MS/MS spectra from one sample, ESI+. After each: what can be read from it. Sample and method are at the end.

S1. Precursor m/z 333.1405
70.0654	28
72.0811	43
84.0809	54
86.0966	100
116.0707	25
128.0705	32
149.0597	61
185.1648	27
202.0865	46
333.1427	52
Small ions: 116.0707 C5H10NO2+, 86.0966 C5H12N+, 84.0809 C5H10N+, 72.0811 C4H10N+, 70.0654 C4H8N+. Tentative formulas, best first: C12H21N4O7+ 0.11. RT = 0.9 min

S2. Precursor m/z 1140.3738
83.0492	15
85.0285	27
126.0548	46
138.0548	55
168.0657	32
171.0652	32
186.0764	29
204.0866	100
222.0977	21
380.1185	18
Small ions: 85.0285 C4H5O2+. RT = 1.6 min

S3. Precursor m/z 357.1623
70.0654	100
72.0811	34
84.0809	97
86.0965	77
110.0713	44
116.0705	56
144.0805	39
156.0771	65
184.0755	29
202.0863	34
Small ions: 144.0805 C10H10N+, 116.0705 C5H10NO2+, 86.0965 C5H12N+, 84.0809 C5H10N+, 72.0811 C4H10N+, 70.0654 C4H8N+. RT = 1.4 min

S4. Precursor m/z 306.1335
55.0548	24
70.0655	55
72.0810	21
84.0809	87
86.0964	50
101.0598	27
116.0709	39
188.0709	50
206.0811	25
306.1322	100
Tentative formulas, best first: C16H20NO5+ 0.70. If right, neutral C16H19NO5, [M+H]+. Assuming C16H20NO5+: fragments: 206.0811 C11H12NO3+, 188.0709 C11H10NO2+, 116.0709 C5H10NO2+, 101.0598 C5H9O2+, 86.0964 C5H12N+, 84.0809 C5H10N+, 72.0810 C4H10N+, 70.0655 C4H8N+, 55.0548 C4H7+. RT = 1.4 min

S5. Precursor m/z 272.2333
70.0655	35	C4H8N+
72.0811	33	C4H10N+
84.0809	88	C5H10N+
86.0966	42	C5H12N+
100.0757	100	C5H10NO+
124.1119	41	C8H14N+
129.1022	32	C6H13N2O+
142.1225	38	C8H16NO+
213.1234	38
272.2326	93	precursor
Ion C14H30N3O2+, likely [M+H]+ of C14H29N3O2; structure open. RT = 1.3 min

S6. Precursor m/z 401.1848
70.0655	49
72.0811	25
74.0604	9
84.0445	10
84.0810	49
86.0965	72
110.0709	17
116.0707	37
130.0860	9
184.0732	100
Small ions: 116.0707 C5H10NO2+, 86.0965 C5H12N+, 84.0810 C5H10N+, 84.0445 C4H6NO+, 74.0604 C3H8NO+, 72.0811 C4H10N+, 70.0655 C4H8N+. RT = 1.2 min

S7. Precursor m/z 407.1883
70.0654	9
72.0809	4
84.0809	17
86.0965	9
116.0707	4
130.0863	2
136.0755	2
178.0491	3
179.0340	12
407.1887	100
Small ions: 116.0707 C5H10NO2+, 86.0965 C5H12N+, 84.0809 C5H10N+, 72.0809 C4H10N+, 70.0654 C4H8N+. RT = 1.3 min

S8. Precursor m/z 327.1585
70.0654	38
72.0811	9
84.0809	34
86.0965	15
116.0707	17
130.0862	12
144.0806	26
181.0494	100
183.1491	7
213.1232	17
Small ions: 144.0806 C10H10N+, 116.0707 C5H10NO2+, 86.0965 C5H12N+, 84.0809 C5H10N+, 72.0811 C4H10N+, 70.0654 C4H8N+. RT = 1.1 min

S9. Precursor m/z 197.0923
84.0809	85	C5H10N+
89.0420	100
113.9636	33
134.0965	84
136.0757	98	C8H10NO+
151.0865	36	C8H11N2O+
174.9849	63
180.0654	35	C9H10NO3+
180.1134	90
197.0931	34	precursor
Ion C9H13N2O3+, likely [M+H]+ of C9H12N2O3; structure open. RT = 1.0 min

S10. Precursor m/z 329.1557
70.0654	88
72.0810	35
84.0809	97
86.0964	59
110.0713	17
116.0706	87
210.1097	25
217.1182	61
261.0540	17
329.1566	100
Small ions: 116.0706 C5H10NO2+, 86.0964 C5H12N+, 84.0809 C5H10N+, 72.0810 C4H10N+, 70.0654 C4H8N+. RT = 0.9 min

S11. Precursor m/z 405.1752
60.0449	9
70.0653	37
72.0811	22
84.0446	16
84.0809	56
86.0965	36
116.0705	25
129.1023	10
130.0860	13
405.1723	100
Small ions: 116.0705 C5H10NO2+, 86.0965 C5H12N+, 84.0809 C5H10N+, 84.0446 C4H6NO+, 72.0811 C4H10N+, 70.0653 C4H8N+, 60.0449 C2H6NO+. Tentative formulas, best first: C19H25N4O6+ 0.17. RT = 1.4 min

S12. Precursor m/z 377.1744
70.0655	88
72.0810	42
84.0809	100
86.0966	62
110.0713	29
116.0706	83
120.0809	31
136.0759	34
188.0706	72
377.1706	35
Small ions: 120.0809 C8H10N+, 116.0706 C5H10NO2+, 86.0966 C5H12N+, 84.0809 C5H10N+, 72.0810 C4H10N+, 70.0655 C4H8N+. RT = 1.5 min

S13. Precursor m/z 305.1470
70.0654	38	C4H8N+
72.0810	44	C4H10N+
84.0809	51	C5H10N+
86.0965	46	C5H12N+
101.0597	44	C5H9O2+
116.0707	32	C5H10NO2+
129.1021	35	C6H13N2O+
187.0867	69	C11H11N2O+
245.1284	55	C14H17N2O2+
305.1486	100	precursor
Ion formula probably C14H22N2NaO4+. Another ion of the same compound would help confirm this. RT = 1.0 min

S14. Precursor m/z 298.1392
70.0654	54	C4H8N+
72.0810	26	C4H10N+
84.0810	100	C5H10N+
86.0965	77	C5H12N+
96.0446	34	C5H6NO+
110.0711	28	C5H8N3+
116.0704	40	C5H10NO2+
120.0807	36	C8H10N+
129.1020	26	C6H13N2O+
130.0861	23
Ion formula probably C13H20N3O5+. RT = 1.2 min

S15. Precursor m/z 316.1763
70.0654	69	C4H8N+
72.0810	26	C4H10N+
84.0809	58	C5H10N+
86.0965	39	C5H12N+
116.0706	52	C5H10NO2+
149.0598	100	C9H9O2+
240.1021	29
243.1605	27	C13H23O4+
299.1014	60
316.1779	44	precursor
Ion formula probably C15H26NO6+. The call may need more than this one scan. RT = 1.0 min

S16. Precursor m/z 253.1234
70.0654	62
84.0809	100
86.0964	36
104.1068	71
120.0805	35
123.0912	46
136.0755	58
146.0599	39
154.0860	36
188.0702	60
Small ions: 104.1068 C5H14NO+, 86.0964 C5H12N+, 84.0809 C5H10N+, 70.0654 C4H8N+. RT = 1.4 min

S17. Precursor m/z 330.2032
70.0654	56	C4H8N+
72.0810	21	C4H10N+
74.0602	10	C3H8NO+
84.0809	36	C5H10N+
86.0965	46	C5H12N+
101.0709	10	C4H9N2O+
116.0706	100	C5H10NO2+
129.1021	11	C6H13N2O+
187.1441	75	C9H19N2O2+
215.1394	19	C10H19N2O3+
Ion C15H28N3O5+, likely [M+H]+ of C15H27N3O5; structure open. Class: Carboxylic acids and derivatives. RT = 1.6 min.
Possible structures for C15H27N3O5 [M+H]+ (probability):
  Thr-Ile-Pro, CCC(C)C(NC(=O)C(N)C(C)O)C(=O)N1CCCC1C(=O)O 17%
  Thr-Leu-Pro, CC(C)CC(NC(=O)C(N)C(C)O)C(=O)N1CCCC1C(=O)O 9%
  something else 74%

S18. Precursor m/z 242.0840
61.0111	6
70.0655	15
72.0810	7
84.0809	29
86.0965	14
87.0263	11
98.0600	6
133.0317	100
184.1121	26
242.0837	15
Small ions: 86.0965 C5H12N+, 84.0809 C5H10N+, 72.0810 C4H10N+, 70.0655 C4H8N+. Tentative formulas, best first: C11H16NO3S+ 0.46. RT = 1.0 min

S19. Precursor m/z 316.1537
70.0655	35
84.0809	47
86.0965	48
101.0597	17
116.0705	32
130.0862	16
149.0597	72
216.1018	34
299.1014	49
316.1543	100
Small ions: 116.0705 C5H10NO2+, 86.0965 C5H12N+, 84.0809 C5H10N+, 70.0655 C4H8N+. RT = 1.3 min

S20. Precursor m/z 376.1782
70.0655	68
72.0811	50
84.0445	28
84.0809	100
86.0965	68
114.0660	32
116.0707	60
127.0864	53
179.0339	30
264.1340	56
Small ions: 116.0707 C5H10NO2+, 86.0965 C5H12N+, 84.0809 C5H10N+, 84.0445 C4H6NO+, 72.0811 C4H10N+, 70.0655 C4H8N+. RT = 1.1 min

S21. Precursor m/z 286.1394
70.0654	49	C4H8N+
84.0809	19	C5H10N+
86.0965	100	C5H12N+
116.0706	13	C5H10NO2+
127.0865	31	C6H11N2O+
132.1019	21	C6H14NO2+
142.1226	13	C8H16NO+
155.0450	31	C6H7N2O3+
155.0814	22	C7H11N2O2+
240.1340	8	C11H18N3O3+
Ion C12H20N3O5+, likely [M+H]+ of C12H19N3O5; structure open. Class: Carboxylic acids and derivatives. RT = 1.4 min.
Possible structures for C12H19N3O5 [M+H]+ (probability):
  CC(C)CC(NC(=O)CCC1NC(=O)NC1=O)C(=O)O 24%
  something else 76%

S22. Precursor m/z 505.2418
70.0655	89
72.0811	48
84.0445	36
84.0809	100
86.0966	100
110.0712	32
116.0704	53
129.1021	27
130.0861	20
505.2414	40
Small ions: 116.0704 C5H10NO2+, 86.0966 C5H12N+, 84.0809 C5H10N+, 84.0445 C4H6NO+, 72.0811 C4H10N+, 70.0655 C4H8N+. RT = 1.6 min

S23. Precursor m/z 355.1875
70.0654	39	C4H8N+
72.0810	18	C4H10N+
84.0445	12	C4H6NO+
84.0809	100	C5H10N+
86.0965	24	C5H12N+
116.0705	23	C5H10NO2+
129.1021	12	C6H13N2O+
167.0701	11	C9H11O3+
292.1534	15	C16H22NO4+
355.1871	15	precursor
Ion formula probably C17H27N2O6+. RT = 1.5 min

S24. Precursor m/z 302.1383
70.0655	21	C4H8N+
72.0811	27	C4H10N+
84.0809	30	C5H10N+
86.0965	82	C5H12N+
116.0705	27	C5H10NO2+
184.0425	21
185.1647	24
199.1801	17
202.0860	40	C12H12NO2+
302.1378	100	precursor
Ion formula probably C17H20NO4+. RT = 1.0 min

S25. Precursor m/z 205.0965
84.0808	12	C5H10N+
144.0805	11	C10H10N+
146.0600	68	C9H8NO+
147.0637	8
163.9399	8
178.0498	46
187.0854	14	C11H11N2O+
188.0705	100	C11H10NO2+
189.0741	13
205.0964	10	precursor
[M+H]+ of C11H12N2O2, probably Tryptophan, NC(Cc1c[nH]c2ccccc12)C(=O)O. Class: Indoles and derivatives. RT = 1.5 min.
Possible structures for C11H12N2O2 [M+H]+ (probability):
  Tryptophan, NC(Cc1c[nH]c2ccccc12)C(=O)O 85%
  something else 15%

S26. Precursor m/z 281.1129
70.0290	34	C3H4NO+
70.0654	36	C4H8N+
72.0810	33	C4H10N+
84.0809	66	C5H10N+
86.0964	37	C5H12N+
116.0704	23	C5H10NO2+
120.0806	100	C8H10N+
166.0864	66	C9H12NO2+
182.0804	15	C9H12NO3+
235.1073	40	C12H15N2O3+
Likely Asp-Phe, NC(CC(=O)O)C(=O)NC(Cc1ccccc1)C(=O)O or a close isomer (C13H16N2O5, [M+H]+). Class: Carboxylic acids and derivatives. RT = 1.2 min.
Possible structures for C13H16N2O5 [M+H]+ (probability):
  Asp-Phe, NC(CC(=O)O)C(=O)NC(Cc1ccccc1)C(=O)O 47%
  beta-aspartyl-phenylalanine, NC(CC(=O)NC(Cc1ccccc1)C(=O)O)C(=O)O 8%
  something else 45%

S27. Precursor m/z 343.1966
70.0654	100	C4H8N+
72.0811	33	C4H10N+
84.0809	48	C5H10N+
86.0965	97	C5H12N+
116.0706	63	C5H10NO2+
129.1022	18	C6H13N2O+
144.0807	30	C10H10N+
163.0755	17	C10H11O2+
185.0917	29	C8H13N2O3+
200.1393	57	C9H18N3O2+
Ion C15H27N4O5+, likely [M+H]+ of C15H26N4O5; structure open. Class: Carboxylic acids and derivatives. RT = 1.5 min.
Possible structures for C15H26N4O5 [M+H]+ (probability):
  Asn-Ile-Pro, CCC(C)C(NC(=O)C(N)CC(N)=O)C(=O)N1CCCC1C(=O)O 14%
  Asn-Leu-Pro, CC(C)CC(NC(=O)C(N)CC(N)=O)C(=O)N1CCCC1C(=O)O 3%
  something else 83%

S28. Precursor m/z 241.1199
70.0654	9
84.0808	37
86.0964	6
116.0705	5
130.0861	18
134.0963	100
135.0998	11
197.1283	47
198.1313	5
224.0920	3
Small ions: 134.0963 C9H12N+, 86.0964 C5H12N+, 84.0808 C5H10N+, 70.0654 C4H8N+. RT = 1.4 min

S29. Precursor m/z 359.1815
70.0654	39	C4H8N+
72.0810	15	C4H10N+
84.0808	31	C5H10N+
86.0965	100	C5H12N+
116.0707	21	C5H10NO2+
199.1805	26	C11H23N2O+
227.1752	11	C12H23N2O2+
245.1132	19	C10H17N2O5+
300.1324	15	C13H20N2O6+•
359.1813	43	precursor
Ion formula probably C16H27N2O7+. The call may need more than this one scan. RT = 1.0 min

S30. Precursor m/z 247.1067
70.0655	40	C4H8N+
84.0809	43	C5H10N+
86.0965	100
124.0867	31
134.0809	30
151.0754	27	C9H11O2+
188.0706	57	C11H10NO2+
201.1023	39	C12H13N2O+
201.1231	24
247.1073	44	precursor
Ion C13H15N2O3+, likely [M+H]+ of C13H14N2O3; structure open. RT = 1.0 min

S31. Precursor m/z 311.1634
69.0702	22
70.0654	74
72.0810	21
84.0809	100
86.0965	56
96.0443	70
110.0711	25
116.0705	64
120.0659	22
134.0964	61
Small ions: 134.0964 C9H12N+, 120.0659 C4H10NO3+, 116.0705 C5H10NO2+, 86.0965 C5H12N+, 84.0809 C5H10N+, 72.0810 C4H10N+, 70.0654 C4H8N+, 69.0702 C5H9+. RT = 1.5 min

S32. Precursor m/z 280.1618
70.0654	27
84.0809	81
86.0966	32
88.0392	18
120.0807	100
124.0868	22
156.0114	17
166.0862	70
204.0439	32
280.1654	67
Small ions: 88.0392 C3H6NO2+, 86.0966 C5H12N+, 84.0809 C5H10N+, 70.0654 C4H8N+. RT = 1.0 min

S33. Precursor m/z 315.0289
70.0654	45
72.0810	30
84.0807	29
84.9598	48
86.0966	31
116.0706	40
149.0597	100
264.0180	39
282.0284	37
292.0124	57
Small ions: 86.0966 C5H12N+, 84.0807 C5H10N+, 72.0810 C4H10N+, 70.0654 C4H8N+. RT = 1.2 min

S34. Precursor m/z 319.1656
55.0547	25	C4H7+
70.0654	31	C4H8N+
84.0809	100	C5H10N+
86.0965	45	C5H12N+
101.0596	30	C5H9O2+
116.0703	22	C5H10NO2+
130.0863	45
201.1024	53	C12H13N2O+
275.1749	23	C16H23N2O2+
319.1649	86	precursor
Ion formula probably C17H23N2O4+. RT = 1.3 min

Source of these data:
Source: Mus musculus
Mass spectrometer: Q Exactive
Preparation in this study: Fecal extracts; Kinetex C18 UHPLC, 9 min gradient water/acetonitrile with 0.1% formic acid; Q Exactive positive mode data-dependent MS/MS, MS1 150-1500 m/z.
Method: C18 UHPLC, Q Exactive, positive mode
Material: feces
Strain: C57BL/6N
Study: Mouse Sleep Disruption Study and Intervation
Tags: Sleep Disruption
Accession: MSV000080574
